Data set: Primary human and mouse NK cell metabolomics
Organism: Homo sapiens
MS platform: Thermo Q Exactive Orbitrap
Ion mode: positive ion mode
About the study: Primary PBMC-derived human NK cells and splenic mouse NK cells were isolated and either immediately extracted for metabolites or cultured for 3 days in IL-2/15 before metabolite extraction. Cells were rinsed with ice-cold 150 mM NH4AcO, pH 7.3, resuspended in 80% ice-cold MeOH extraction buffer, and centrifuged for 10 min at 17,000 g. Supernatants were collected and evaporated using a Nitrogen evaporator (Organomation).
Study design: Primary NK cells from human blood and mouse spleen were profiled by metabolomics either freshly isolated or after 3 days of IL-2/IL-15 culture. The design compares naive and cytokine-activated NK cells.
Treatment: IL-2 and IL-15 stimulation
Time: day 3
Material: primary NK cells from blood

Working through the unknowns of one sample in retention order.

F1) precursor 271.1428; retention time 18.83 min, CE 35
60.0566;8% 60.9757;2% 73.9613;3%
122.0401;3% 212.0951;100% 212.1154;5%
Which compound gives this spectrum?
Ranked ion formulas (unconfirmed): C16H19N2O2+ 0.57. If right, neutral C16H18N2O2, [M+H]+.

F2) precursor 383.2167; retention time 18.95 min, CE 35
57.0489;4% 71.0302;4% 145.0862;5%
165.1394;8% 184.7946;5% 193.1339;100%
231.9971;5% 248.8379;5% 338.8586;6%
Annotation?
Fragments with one fitting formula: 165.1394 C10H17N2+. Ranked ion formulas (unconfirmed): C19H31N2O6+ 0.21.

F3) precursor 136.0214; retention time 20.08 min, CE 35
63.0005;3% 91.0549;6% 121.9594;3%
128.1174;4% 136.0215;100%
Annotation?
Best ion formula, uncertain: C7H6NS+.
